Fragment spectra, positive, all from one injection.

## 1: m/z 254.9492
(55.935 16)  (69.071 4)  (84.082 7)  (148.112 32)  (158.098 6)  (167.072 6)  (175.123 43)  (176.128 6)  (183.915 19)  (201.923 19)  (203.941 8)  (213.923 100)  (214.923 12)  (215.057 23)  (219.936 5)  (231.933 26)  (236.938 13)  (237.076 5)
Reads as iron adduct ion (FeC4H9NO6S+). Confidence 0.65. Retention time: 0.6 min.

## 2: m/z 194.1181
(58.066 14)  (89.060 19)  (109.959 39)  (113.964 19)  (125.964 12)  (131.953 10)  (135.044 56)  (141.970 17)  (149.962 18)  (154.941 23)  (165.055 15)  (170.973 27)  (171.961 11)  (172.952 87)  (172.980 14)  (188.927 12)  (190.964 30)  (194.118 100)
Tentative composition C11H16NO2+. Much of the strong signal is not assigned to this ion. Retention time: 0.8 min.

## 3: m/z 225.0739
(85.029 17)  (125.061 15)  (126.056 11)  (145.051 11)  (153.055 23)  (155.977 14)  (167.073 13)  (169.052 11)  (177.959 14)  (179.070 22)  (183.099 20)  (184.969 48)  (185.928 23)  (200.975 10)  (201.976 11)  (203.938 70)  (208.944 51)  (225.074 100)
Tentative composition C9H14NaO5+. This ion alone may not settle the call. Retention time: 0.8 min.

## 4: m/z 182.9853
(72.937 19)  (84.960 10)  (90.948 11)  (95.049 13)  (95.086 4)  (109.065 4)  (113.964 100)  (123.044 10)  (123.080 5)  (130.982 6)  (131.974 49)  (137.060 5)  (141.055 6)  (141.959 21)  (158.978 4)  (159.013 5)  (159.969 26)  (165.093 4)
Likely inorganic or metal-containing ion. Confidence 0.80. Retention time: 0.4 min.

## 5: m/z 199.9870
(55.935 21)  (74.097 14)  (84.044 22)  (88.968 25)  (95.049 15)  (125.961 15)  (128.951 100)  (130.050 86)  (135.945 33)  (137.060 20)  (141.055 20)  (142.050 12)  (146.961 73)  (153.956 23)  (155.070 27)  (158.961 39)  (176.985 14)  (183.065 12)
Likely inorganic or metal-containing ion. Confidence 0.80. Retention time: 0.5 min.

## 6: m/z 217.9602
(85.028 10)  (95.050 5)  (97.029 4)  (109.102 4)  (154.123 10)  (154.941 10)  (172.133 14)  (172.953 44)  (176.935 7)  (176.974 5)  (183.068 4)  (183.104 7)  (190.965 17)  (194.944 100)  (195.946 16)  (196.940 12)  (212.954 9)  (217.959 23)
Likely inorganic or metal-containing ion. Confidence 0.80. Retention time: 0.9 min.

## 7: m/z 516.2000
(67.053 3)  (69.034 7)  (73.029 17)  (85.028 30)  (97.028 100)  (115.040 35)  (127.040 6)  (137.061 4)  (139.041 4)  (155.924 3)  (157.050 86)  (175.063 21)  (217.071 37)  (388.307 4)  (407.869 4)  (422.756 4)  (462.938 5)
By mass alone: 73.029 C3H5O2+. Tentative formulas, best first: C28H31NNaO7+ 0.21; C30H30NO7+ 0.10. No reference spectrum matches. Retention time: 0.7 min.

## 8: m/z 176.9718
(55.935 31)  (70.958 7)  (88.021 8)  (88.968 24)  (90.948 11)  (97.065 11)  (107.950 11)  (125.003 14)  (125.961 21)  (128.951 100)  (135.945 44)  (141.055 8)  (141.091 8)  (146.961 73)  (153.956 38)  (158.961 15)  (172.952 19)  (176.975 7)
Likely inorganic or metal-containing ion. Confidence 0.80. Retention time: 0.7 min.

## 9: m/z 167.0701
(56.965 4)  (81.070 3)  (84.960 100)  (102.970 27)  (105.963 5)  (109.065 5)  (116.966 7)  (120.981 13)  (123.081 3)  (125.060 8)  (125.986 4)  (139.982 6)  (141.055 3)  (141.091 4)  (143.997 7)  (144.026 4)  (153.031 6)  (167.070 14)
Composition C9H11O3+; not identified further. A better scan would help confirm this. Much of the strong signal is not assigned to this ion. Retention time: 0.7 min.

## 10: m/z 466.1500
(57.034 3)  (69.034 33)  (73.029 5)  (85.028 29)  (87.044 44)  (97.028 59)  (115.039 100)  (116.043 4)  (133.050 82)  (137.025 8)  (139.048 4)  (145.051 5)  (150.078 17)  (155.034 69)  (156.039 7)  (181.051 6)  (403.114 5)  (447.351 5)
Ion C18H28NO13+, likely [M+NH4]+ of C18H24O13; structure open. A better scan would help confirm this. Confidence 0.80. Retention time: 0.8 min.
Peak assignments: 69.034 = C4H5O+ | 73.029 = C3H5O2+ | 85.028 = C4H5O2+ | 87.044 = C4H7O2+ | 97.028 = C5H5O2+ | 115.039 = C5H7O3+ | 133.050 = C5H9O4+ | 137.025 = C7H5O3+ | 145.051 = C6H9O4+ | 155.034 = C7H7O4+ | 181.051 = C9H9O4+
Chance of each structure for C18H24O13 [M+NH4]+: O=C(OC1OC(COC2OCC(O)(CO)C2O)C(O)C(O)C1O)c1ccc(O)c(O)c1: 0.10 | O=C(O)c1ccc(O)c(OC2OC(COC3OCC(O)(CO)C3O)C(O)C(O)C2O)c1 (in silico): 0.03 | O=C(O)c1ccc(OC2OC(COC3OCC(O)(CO)C3O)C(O)C(O)C2O)c(O)c1 (in silico): 0.03 | none of these: 0.84

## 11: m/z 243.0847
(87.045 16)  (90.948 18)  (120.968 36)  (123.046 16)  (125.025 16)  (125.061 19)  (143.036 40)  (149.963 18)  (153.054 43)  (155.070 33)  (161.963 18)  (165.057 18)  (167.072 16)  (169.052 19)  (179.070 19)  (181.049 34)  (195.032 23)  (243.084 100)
Tentative composition C9H16NaO6+. This ion alone may not settle the call. Retention time: 0.5 min.

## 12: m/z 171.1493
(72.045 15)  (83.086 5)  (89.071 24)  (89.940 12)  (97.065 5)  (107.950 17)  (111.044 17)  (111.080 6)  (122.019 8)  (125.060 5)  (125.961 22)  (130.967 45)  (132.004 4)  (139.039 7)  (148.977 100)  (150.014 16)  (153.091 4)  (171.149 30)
Tentative composition C9H19N2O+. Much of the strong signal is not assigned to this ion. Retention time: 0.7 min.

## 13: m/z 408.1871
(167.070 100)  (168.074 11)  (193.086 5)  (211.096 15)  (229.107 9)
[M+NH4]+ of C17H26O10; a weak lead is COc1cc(CC(O)CO)cc(OC)c1OC1OC(CO)C(O)C(O)C1O or something close to it. Confidence 0.53. Retention time: 0.6 min.
Peak assignments: 167.070 = C9H11O3+ | 193.086 = C11H13O3+ | 211.096 = C11H15O4+ | 229.107 = C11H17O5+
Chance of each structure for C17H26O10 [M+NH4]+: COc1cc(CC(O)CO)cc(OC)c1OC1OC(CO)C(O)C(O)C1O: 0.53 | Todatriol glucoside, COc1cc(CC(O)COC2OC(CO)C(O)C(O)C2O)cc(O)c1OC: 0.10 | COc1cc(CC(O)COC2OC(CO)C(O)C(O)C2O)cc(OC)c1O: 0.06 | none of these: 0.31

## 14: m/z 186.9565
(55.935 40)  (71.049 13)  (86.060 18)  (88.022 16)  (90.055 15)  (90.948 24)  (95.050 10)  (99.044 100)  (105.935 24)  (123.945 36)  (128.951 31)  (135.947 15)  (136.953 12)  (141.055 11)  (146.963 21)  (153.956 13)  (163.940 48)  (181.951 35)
Reads as iron adduct ion (FeC4H5NO4+). Confidence 0.91. Retention time: 0.5 min.

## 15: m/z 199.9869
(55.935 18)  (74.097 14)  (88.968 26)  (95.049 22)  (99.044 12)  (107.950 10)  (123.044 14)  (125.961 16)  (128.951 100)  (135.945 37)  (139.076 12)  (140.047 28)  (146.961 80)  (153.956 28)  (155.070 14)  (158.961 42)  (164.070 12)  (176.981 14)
Likely inorganic or metal-containing ion. Confidence 0.80. Retention time: 0.7 min.

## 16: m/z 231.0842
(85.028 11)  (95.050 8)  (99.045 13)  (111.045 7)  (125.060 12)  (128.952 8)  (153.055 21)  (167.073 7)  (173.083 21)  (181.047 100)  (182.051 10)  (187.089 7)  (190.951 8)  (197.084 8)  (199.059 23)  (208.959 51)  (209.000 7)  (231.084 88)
Mass differences fit CH4O to 199.059. No confident formula. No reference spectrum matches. Retention time: 0.5 min.

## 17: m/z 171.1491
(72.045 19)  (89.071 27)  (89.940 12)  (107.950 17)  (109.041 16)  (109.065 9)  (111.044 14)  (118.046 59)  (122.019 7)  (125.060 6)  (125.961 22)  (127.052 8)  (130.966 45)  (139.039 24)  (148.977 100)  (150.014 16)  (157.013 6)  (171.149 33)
Tentative composition C9H19N2O+. A better scan would help confirm this. Much of the strong signal is not assigned to this ion. Retention time: 0.9 min.

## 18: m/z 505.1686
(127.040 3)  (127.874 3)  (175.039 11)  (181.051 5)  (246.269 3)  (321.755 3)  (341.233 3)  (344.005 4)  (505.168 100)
Ion C23H30NaO11+, likely [M+Na]+ of C23H30O11; structure open. A better scan would help confirm this. Confidence 0.90. Retention time: 0.6 min.
Peak assignments: 127.040 = C6H7O3+ | 175.039 = C10H7O3+ | 181.051 = C9H9O4+ | 505.168 = precursor

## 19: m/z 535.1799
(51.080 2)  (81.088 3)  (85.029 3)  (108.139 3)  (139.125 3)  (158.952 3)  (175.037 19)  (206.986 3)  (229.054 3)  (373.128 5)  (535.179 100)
Ion C24H32NaO12+, likely [M+Na]+ of C24H32O12; structure open. A better scan would help confirm this. Confidence 0.83. Retention time: 0.8 min.
Peak assignments: 85.029 = C4H5O2+ | 175.037 = C8H8NaO3+ | 229.054 = C6H13O9+ | 535.179 = precursor

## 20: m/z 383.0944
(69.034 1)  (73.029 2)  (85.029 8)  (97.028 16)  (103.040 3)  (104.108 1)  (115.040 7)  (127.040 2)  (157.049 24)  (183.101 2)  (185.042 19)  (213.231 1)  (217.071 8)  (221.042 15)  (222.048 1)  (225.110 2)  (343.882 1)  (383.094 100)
Ion C15H20NaO10+, likely [M+Na]+ of C15H20O10; structure open. Confidence 0.85. Retention time: 0.8 min.
Peak assignments: 69.034 = C4H5O+ | 73.029 = C3H5O2+ | 85.029 = C4H5O2+ | 97.028 = C5H5O2+ | 103.040 = C4H7O3+ | 115.040 = C5H7O3+ | 127.040 = C6H7O3+ | 157.049 = C7H9O4+ | 183.101 = C10H15O3+ | 185.042 = C6H10NaO5+ | 217.071 = C9H13O6+ | 221.042 = C9H10NaO5+ | 383.094 = precursor

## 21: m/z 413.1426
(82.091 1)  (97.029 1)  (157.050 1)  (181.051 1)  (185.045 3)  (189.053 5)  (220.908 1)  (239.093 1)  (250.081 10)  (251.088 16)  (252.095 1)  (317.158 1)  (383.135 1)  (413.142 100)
[M+Na]+ of C17H26O10; a weak lead is COc1cc(CC(O)CO)cc(OC)c1OC1OC(CO)C(O)C(O)C1O or something close to it. Confidence 0.62. Retention time: 0.6 min.
Peak assignments: 97.029 = C5H5O2+ | 157.050 = C7H9O4+ | 185.045 = C8H9O5+ | 239.093 = C12H15O5+ | 251.088 = C11H16NaO5+ | 383.135 = C16H24NaO9+ | 413.142 = precursor
Chance of each structure for C17H26O10 [M+Na]+: COc1cc(CC(O)CO)cc(OC)c1OC1OC(CO)C(O)C(O)C1O: 0.62 | none of these: 0.38

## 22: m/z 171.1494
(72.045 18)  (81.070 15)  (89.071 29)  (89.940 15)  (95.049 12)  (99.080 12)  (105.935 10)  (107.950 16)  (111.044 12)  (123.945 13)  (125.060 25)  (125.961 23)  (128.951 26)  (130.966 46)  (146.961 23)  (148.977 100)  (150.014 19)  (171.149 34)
Tentative composition C9H19N2O+. Much of the strong signal is not assigned to this ion. Retention time: 0.5 min.

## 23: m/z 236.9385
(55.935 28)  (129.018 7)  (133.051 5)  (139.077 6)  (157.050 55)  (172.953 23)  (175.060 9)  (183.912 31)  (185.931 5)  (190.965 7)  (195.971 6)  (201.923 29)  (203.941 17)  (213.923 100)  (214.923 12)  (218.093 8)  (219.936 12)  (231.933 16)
Likely inorganic or metal-containing ion. Confidence 0.80. Retention time: 0.7 min.

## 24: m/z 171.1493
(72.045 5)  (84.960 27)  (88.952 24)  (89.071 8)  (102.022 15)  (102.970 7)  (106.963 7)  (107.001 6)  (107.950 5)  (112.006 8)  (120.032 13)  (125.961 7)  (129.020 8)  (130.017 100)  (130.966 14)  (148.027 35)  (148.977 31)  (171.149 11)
Composition C9H19N2O+; not identified further. A better scan would help confirm this. Much of the strong signal is not assigned to this ion. Retention time: 0.2 min.

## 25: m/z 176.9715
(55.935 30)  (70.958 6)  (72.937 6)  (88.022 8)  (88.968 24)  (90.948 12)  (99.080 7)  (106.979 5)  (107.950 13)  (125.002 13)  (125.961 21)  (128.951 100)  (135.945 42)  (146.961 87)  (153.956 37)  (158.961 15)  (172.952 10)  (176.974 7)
Likely inorganic or metal-containing ion. Confidence 0.80. Retention time: 0.8 min.

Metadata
Organism: Homo sapiens
Acquired on: Q Exactive
Preparation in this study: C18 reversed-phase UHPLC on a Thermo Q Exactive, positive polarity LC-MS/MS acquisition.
Material: feces
Method: C18 RP-UHPLC, positive mode, Q Exactive
Title: ONR HumanStudy
